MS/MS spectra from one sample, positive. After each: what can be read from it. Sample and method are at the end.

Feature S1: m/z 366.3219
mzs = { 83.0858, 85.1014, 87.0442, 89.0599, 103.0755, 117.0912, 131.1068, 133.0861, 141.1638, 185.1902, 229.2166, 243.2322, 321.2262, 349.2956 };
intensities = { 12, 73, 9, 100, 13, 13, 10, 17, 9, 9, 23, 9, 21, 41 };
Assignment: Losses from the precursor: NH3 to 349.2956. Low-mass fragments fit 141.1638 C10H21+, 133.0861 C6H13O3+, 131.1068 C7H15O2+, 117.0912 C6H13O2+, 103.0755 C5H11O2+, 89.0599 C4H9O2+, 87.0442 C4H7O2+, 85.1014 C6H13+, 83.0858 C6H11+. tR 641 s.

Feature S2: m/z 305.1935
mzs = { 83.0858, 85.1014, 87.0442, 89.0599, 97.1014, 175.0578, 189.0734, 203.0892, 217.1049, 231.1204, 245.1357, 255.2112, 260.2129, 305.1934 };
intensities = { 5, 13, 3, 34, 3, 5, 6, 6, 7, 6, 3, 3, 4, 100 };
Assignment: Low-mass fragments fit 97.1014 C7H13+, 89.0599 C4H9O2+, 87.0442 C4H7O2+, 85.1014 C6H13+, 83.0858 C6H11+. tR 641 s.

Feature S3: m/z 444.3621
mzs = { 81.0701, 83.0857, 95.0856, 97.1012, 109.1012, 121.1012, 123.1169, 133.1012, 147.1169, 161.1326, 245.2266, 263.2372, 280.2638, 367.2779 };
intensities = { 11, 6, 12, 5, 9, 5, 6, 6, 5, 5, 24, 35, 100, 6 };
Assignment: Low-mass fragments fit 133.1012 C10H13+, 123.1169 C9H15+, 121.1012 C9H13+, 109.1012 C8H13+, 97.1012 C7H13+, 95.0856 C7H11+, 83.0857 C6H11+, 81.0701 C6H9+. tR 642 s.

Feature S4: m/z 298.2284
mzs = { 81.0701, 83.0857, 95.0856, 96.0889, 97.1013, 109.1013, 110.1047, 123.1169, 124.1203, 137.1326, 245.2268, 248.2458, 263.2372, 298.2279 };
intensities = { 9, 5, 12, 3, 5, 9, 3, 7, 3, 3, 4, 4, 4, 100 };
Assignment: Low-mass fragments fit 137.1326 C10H17+, 123.1169 C9H15+, 109.1013 C8H13+, 97.1013 C7H13+, 95.0856 C7H11+, 83.0857 C6H11+, 81.0701 C6H9+. Tentative formulas, best first: C19H28N3+ (65% of fragment height). tR 642 s.

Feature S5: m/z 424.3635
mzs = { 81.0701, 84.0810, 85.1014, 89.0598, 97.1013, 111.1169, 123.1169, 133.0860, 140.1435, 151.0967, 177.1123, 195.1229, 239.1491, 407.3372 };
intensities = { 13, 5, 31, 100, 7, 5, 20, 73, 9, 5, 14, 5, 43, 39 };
annotation = ["C6H9+", "", "C6H13+", "", "C7H13+", "C8H15+", "C9H15+", "", "", "C6H15O4+", "", "C8H19O5+", "C10H23O6+", "C22H47O6+ (NH3 lost)"]
Assignment: Likely Laureth-5, CCCCCCCCCCCCOCCOCCOCCOCCOCCO or a close isomer (C22H46O6, [M+NH4]+). tR 645 s.
Possible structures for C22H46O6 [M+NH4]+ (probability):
81% Laureth-5, CCCCCCCCCCCCOCCOCCOCCOCCOCCO
19% something else

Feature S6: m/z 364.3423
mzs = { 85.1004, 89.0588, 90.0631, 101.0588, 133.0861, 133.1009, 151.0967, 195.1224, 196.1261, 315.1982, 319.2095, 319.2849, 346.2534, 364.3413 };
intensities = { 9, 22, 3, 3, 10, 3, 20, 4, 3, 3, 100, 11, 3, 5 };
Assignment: Best ion formula, uncertain: C20H46NO4+. tR 646 s.

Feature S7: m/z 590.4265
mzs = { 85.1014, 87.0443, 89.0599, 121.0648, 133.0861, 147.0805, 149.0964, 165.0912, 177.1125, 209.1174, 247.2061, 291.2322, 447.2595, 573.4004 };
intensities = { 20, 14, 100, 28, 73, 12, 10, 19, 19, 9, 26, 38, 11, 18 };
annotation = ["C6H13+", "C4H7O2+", "", "C8H9O+", "", "C10H11O+", "C10H13O+", "C10H13O2+", "", "C12H17O3+", "C17H27O+", "C19H31O2+", "C22H39O9+", "C31H57O9+ (NH3 lost)"]
Assignment: [M+NH4]+ of C31H56O9; a weak lead is CCCCCCCCCc1ccc(OCCOCCOCCOCCOCCOCCOCCOCCO)cc1 or something close to it. tR 646 s.
Possible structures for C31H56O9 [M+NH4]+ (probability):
30% CCCCCCCCCc1ccc(OCCOCCOCCOCCOCCOCCOCCOCCO)cc1
20% CCCCCCC(C)(C)c1ccc(OCCOCCOCCOCCOCCOCCOCCOCCO)cc1
50% something else

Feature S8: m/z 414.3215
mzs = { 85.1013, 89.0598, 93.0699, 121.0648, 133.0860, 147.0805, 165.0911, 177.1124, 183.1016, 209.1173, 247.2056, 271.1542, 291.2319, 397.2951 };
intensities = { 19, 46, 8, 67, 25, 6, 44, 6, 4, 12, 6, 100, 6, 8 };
annotation = ["C6H13+", "", "C7H9+", "C8H9O+", "", "C10H11O+", "C10H13O2+", "", "C10H15O3+", "C12H17O3+", "", "C14H23O5+", "", "C23H41O5+ (NH3 lost)"]
Assignment: Ion C23H44NO5+, likely [M+NH4]+ of C23H40O5; structure open. tR 647 s.
Possible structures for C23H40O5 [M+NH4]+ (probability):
30% CCCCCCC(C)(C)c1ccc(OCCOCCOCCOCCO)cc1
70% something else

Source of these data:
Source given for the study: environmental samples
Acquired on: Q Exactive
Study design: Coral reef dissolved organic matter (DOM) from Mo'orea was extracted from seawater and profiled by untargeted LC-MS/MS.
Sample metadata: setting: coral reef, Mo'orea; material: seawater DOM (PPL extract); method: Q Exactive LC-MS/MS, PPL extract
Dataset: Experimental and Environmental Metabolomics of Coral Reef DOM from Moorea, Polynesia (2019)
